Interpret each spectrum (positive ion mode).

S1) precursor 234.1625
Strong [20-100%]:
234.1626 [precursor],163.1485,83.0859 [C6H11+],97.1014 [C7H13+],198.1856 [C12H24NO+ loss of HCl]
Medium [5-20%]:
181.1591,81.0702 [C6H9+],107.0857 [C8H11+],100.0759 [C5H10NO+],121.1014 [C9H13+],114.0916 [C6H12NO+],111.0807 [C7H11O+],95.0857 [C7H11+],97.0650 [C6H9O+],125.0964 [C8H13O+],93.0701 [C7H9+],128.1072 [C7H14NO+],86.0603 [C4H8NO+],109.1014 [C8H13+]
Weak [0-5%]:
123.1170 [C9H15+],135.1171,142.1231 [C8H16NO+ loss of C4H9Cl],88.0760 [C4H10NO+],139.1121,85.0651 [C5H9O+],79.0546 [C6H7+],139.1484 [C10H19+ loss of C2H6ClNO],156.1752 [C10H22N+ loss of C2H3ClO],83.0495 [C5H7O+],193.1591,111.1170 [C8H15+],86.0967 [C5H12N+],85.1015 [C6H13+],102.0917 [C5H12NO+],99.0807 [C6H11O+],137.1329
What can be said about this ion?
Ion formula probably C12H25ClNO+. Estimated probability 0.79. RT 590 s.

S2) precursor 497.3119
Strong [20-100%]:
109.1013 [C8H13+]
Medium [5-20%]:
95.0492 [C6H7O+],107.0857 [C8H11+],193.1589 [C13H21O+],93.0700 [C7H9+],155.0704 [C8H11O3+],81.0701 [C6H9+],83.0493 [C5H7O+],109.0649 [C7H9O+],123.1169 [C9H15+],151.1119 [C10H15O+],121.1013 [C9H13+],159.1170 [C12H15+],135.0805 [C9H11O+],127.0755 [C7H11O2+],145.1013 [C11H13+],205.1225 [C13H17O2+],95.0856 [C7H11+],177.1638 [C13H21+],85.0650 [C5H9O+],105.0700 [C8H9+]
Weak [0-5%]:
285.1853,229.1228 [C15H17O2+],137.0598 [C8H9O2+],183.1170 [C14H15+],135.1169 [C10H15+],303.1959 [C19H27O3+],203.1068 [C13H15O2+],153.0912 [C9H13O2+],221.1174 [C13H17O3+],119.0857 [C9H11+],133.1013,195.1380,187.1118,177.1277,147.1170
Best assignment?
C27H45O8+; most likely C27H44O8 as [M+H]+. No structure assigned. Estimated probability 0.85. RT 578 s.

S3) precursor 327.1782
Strong [20-100%]:
327.1781 [precursor],89.0599 [C4H9O2+],133.0861
Weak [0-5%]:
177.1126,109.1015 [C8H13+],95.0858 [C7H11+],87.0443 [C4H7O2+],121.1013,81.0702,107.0857,98.9843,93.0700,123.1170,107.0707,123.0806,125.0959,83.0857,111.0806,105.0700,97.0652,119.0859
Annotation?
C15H28NaO6+; most likely C15H28O6 as [M+Na]+. No structure assigned. This ion alone may not settle the call. Estimated probability 0.70. RT 584 s.

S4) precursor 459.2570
Strong [20-100%]:
459.2568 [precursor],319.1368 [C12H24NaO8+]
Medium [5-20%]:
401.2516 [C19H38NaO7+ loss of C2H2O2]
Weak [0-5%]:
261.1312 [C10H22NaO6+],275.1105 [C10H20NaO7+],89.0599 [C4H9O2+],133.0860,301.1262
Which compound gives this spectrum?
[M+Na]+ of C21H40O9, probably CCCCCCCCC(=O)OCCOCCOCCOCCOCCOCC(=O)O. Estimated probability 0.73. RT 585 s.
Possible structures for C21H40O9 [M+Na]+ (probability): CCCCCCCCC(=O)OCCOCCOCCOCCOCCOCC(=O)O, p=73%; not listed, p=27%

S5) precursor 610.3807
Strong [20-100%]:
229.1440 [C12H21O4+],215.1283 [C11H19O4+]
Medium [5-20%]:
125.0963 [C8H13O+],97.1014 [C7H13+],184.0737,391.2332 [C19H35O8+],259.1544 [C13H23O5+],203.1281 [C10H19O4+],197.1175 [C11H17O3+]
Weak [0-5%]:
107.0857 [C8H11+],303.1807,135.0807,83.0858,89.0600,99.0443,487.2895,153.0913,133.0861,109.1015
Best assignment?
Ion formula probably C29H56NO12+. Estimated probability 0.56. RT 588 s.

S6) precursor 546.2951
Strong [20-100%]:
285.2430 [C17H33O3+],211.2061 [C14H27O+],89.0599 [C4H9O2+]
Medium [5-20%]:
95.0857 [C7H11+],303.2534 [C17H35O4+],133.0862,109.1015 [C8H13+],81.0701 [C6H9+],85.1015 [C6H13+],229.1436 [C12H21O4+],97.1014 [C7H13+],123.1170 [C9H15+],111.1171 [C8H15+],83.0858 [C6H11+]
Weak [0-5%]:
125.0001,227.2009 [C14H27O2+],228.2045,103.0390 [C4H7O3+],229.2168 [C14H29O2+],137.1328 [C10H17+],123.0806,121.1015,133.1018,99.0443,107.0859,156.0327,135.0809,119.0858,97.0650,177.1121,145.1016,169.0266,134.0897,87.0444,135.1168,109.0285
What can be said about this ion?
Tentatively the lipid SQMG 14:0 (C23H44O11S, [M+NH4]+). Estimated probability 0.63. RT 577 s.

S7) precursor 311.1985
Strong [20-100%]:
266.1837,98.9843 [H4O4P+],85.1014 [C6H13+],143.0106 [C2H8O5P+]
Medium [5-20%]:
95.0856 [C7H11+],83.0858 [C6H11+],121.1015 [C9H13+],109.1014 [C8H13+],97.1013 [C7H13+],265.1805,81.0702 [C6H9+],99.1169 [C7H15+],311.1996 [precursor],107.0857 [C8H11+],123.0805 [C8H11O+],192.1101,220.1052
Weak [0-5%]:
137.0964 [C9H13O+],293.2119,135.1171 [C10H15+],93.0700 [C7H9+],149.0964 [C10H13O+],123.1170 [C9H15+],276.1678,275.2010,209.1174,294.1789,113.1327,111.1170,124.9998,238.1159,237.1109,191.1068,97.0651,149.1327,119.0858
Identity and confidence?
C14H32O5P+; most likely C14H31O5P as [M+H]+. No structure assigned. Estimated probability 0.82. RT 587 s.

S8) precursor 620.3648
Strong [20-100%]:
227.1283 [C12H19O4+],415.2336 [C21H35O8+],397.2230 [C21H33O7+],189.1125 [C9H17O4+],125.0963 [C8H13O+],97.1014 [C7H13+],567.3173 [C30H47O10+ loss of 2 H2O + NH3]
Medium [5-20%]:
585.3284 [C30H49O11+ loss of H2O + NH3],153.0913 [C9H13O2+],245.1387 [C12H21O5+],103.0391 [C4H7O3+],171.1021 [C9H15O3+],549.3072 [C30H45O9+ loss of H9NO3],107.0858 [C8H11+],83.0858 [C6H11+],379.2125,89.0600 [C4H9O2+],135.0806 [C9H11O+],133.0861,184.0736
Weak [0-5%]:
241.1436 [C13H21O4+],213.1125 [C11H17O4+],81.0702 [C6H9+],111.0806 [C7H11O+],124.9999,79.0546 [C6H7+],241.2161 [C15H29O2+],143.1069,93.0702,121.1012,175.0967,109.1015,95.0855,139.0758,603.3533,203.1280
Best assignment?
Ion formula probably C30H54NO12+. RT 579 s.

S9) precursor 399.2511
Strong [20-100%]:
89.0599 [C4H9O2+],85.1015 [C6H13+],98.9844 [H4O4P+],143.0107 [C2H8O5P+]
Medium [5-20%]:
399.2540 [precursor],125.0000 [C2H6O4P+],231.0632 [C6H16O7P+],257.2478 [C16H33O2+],187.0369 [C4H12O6P+],95.0857 [C7H11+]
Weak [0-5%]:
97.1013 [C7H13+],133.0863,83.0859 [C6H11+],109.1013 [C8H13+],211.1485 [C16H19+],81.0702 [C6H9+],169.0264 [C4H10O5P+],107.0855 [C8H11+],99.1171,119.0859,133.1012,107.0706,169.1021,123.0804,171.1169,157.1016,271.1701,131.0858,93.0700,109.0650,121.1015,105.0701,143.0858,173.1324,145.1016,91.0543
Identity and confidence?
[M+H]+ of C18H39O7P; a weak lead is 2-[2-(2-dodecoxyethoxy)ethoxy]ethyl dihydrogen phosphate, CCCCCCCCCCCCOCCOCCOCCOP(=O)(O)O or something close to it. Class: Organic phosphoric acids and derivatives. Estimated probability 0.52. RT 585 s.
Possible structures for C18H39O7P [M+H]+ (probability): 2-[2-(2-dodecoxyethoxy)ethoxy]ethyl dihydrogen phosphate, CCCCCCCCCCCCOCCOCCOCCOP(=O)(O)O, p=52%; not listed, p=48%

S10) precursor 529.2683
Strong [20-100%]:
285.2430 [C17H33O3+],211.2060 [C14H27O+],95.0857 [C7H11+]
Medium [5-20%]:
109.1014 [C8H13+],85.1014 [C6H13+],81.0702 [C6H9+],355.2098,123.1170 [C9H15+],97.1014 [C7H13+],229.2168 [C14H29O2+],111.1171 [C8H15+],83.0858 [C6H11+]
Weak [0-5%]:
137.1326 [C10H17+],89.0600,303.2538,193.1958,191.0011
What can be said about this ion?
Probably SQMG 14:0, C23H44O11S, as [M+H]+. Estimated probability 0.83. RT 575 s.

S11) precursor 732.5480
Strong [20-100%]:
117.0913 [C6H13O2+],175.1333 [C9H19O3+]
Medium [5-20%]:
115.0756 [C6H11O2+],233.1753 [C12H25O4+],99.0807 [C6H11O+]
Weak [0-5%]:
184.0739,101.0963,89.0600,291.2177,87.0444,157.1222,133.0863,97.0651,81.0700
What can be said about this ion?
Tentatively PPG (12), CC(O)COC(C)COC(C)COC(C)COC(C)COC(C)COC(C)COC(C)COC(C)COC(C)COC(C)COC(C)CO (C36H74O13, [M+NH4]+). Class: Organooxygen compounds. Estimated probability 0.69. RT 589 s.
Possible structures for C36H74O13 [M+NH4]+ (probability): PPG (12), CC(O)COC(C)COC(C)COC(C)COC(C)COC(C)COC(C)COC(C)COC(C)COC(C)COC(C)COC(C)CO, p=69%; OCCCOCCCOCCCOCCCOCCCOCCCOCCCOCCCOCCCOCCCOCCCOCCCO, p=5%; not listed, p=26%

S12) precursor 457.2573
Strong [20-100%]:
285.2430 [C17H33O3+],89.0599 [C4H9O2+],133.0861
Medium [5-20%]:
95.0857 [C7H11+],85.1014 [C6H13+],275.0896 [C8H20O8P+],98.9844 [H4O4P+],81.0702 [C6H9+],109.1014 [C8H13+]
Weak [0-5%]:
231.0632 [C6H16O7P+],211.2058 [C14H27O+],125.0000 [C2H6O4P+],143.0106 [C2H8O5P+],97.1014 [C7H13+],229.2163,123.1169,83.0858,187.0371,155.0108,111.1170,90.0632,169.0263,107.0857,121.1013
Which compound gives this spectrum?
Probably LPG 14:0, C20H41O9P, as [M+H]+. Estimated probability 0.81. RT 575 s.

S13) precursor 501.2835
Strong [20-100%]:
117.0548 [C5H9O3+],329.2693 [C19H37O4+],89.0599 [C4H9O2+]
Medium [5-20%]:
133.0861,155.0106 [C3H8O5P+],98.9843 [H4O4P+],253.0475 [C8H14O7P+],319.1157 [C10H24O9P+],311.2583 [C19H35O3+]
Weak [0-5%]:
173.0212 [C3H10O6P+],197.0212 [C5H10O6P+],85.1014 [C6H13+],231.0632,187.0369,125.0000,247.0584,95.0856,121.1013,81.0702,169.0263
Annotation?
Tentatively the lipid LPG 16:0;O (C22H45O10P, [M+H]+). Estimated probability 0.60. RT 581 s.

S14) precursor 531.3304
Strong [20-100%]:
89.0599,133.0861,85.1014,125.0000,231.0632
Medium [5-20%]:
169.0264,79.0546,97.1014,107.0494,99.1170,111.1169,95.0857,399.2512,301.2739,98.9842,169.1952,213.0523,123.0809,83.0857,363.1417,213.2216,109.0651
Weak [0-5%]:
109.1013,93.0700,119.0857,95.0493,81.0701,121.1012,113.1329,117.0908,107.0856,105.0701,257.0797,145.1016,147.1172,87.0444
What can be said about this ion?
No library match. Formula candidates: C29H48NaO7+ 0.30. Fragments with one fitting formula: 169.1952 C12H25+, 123.0809 C8H11O+, 111.1169 C8H15+, 109.0651 C7H9O+, 107.0494 C7H7O+, 99.1170 C7H15+, 97.1014 C7H13+, 95.0857 C7H11+, 89.0599 C4H9O2+, 85.1014 C6H13+, 83.0857 C6H11+, 79.0546 C6H7+. Commonly read as 89.0599 (polyethylene glycol unit), though other structures fit. RT 593 s.

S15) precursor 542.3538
Strong [20-100%]:
185.1539 [C11H21O2+],184.0737 [C9H12O4+•],199.1121 [C14H15O+],104.1072
Medium [5-20%]:
103.0392 [C4H7O3+],86.0967
Weak [0-5%]:
89.0599,133.0862,125.0000,87.0443
Identity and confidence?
Composition C25H52NO11+; not identified further. A better scan would help confirm this. Estimated probability 0.94. RT 587 s.

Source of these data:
Source given for the study: environmental samples
Acquired on: Q Exactive
Preparation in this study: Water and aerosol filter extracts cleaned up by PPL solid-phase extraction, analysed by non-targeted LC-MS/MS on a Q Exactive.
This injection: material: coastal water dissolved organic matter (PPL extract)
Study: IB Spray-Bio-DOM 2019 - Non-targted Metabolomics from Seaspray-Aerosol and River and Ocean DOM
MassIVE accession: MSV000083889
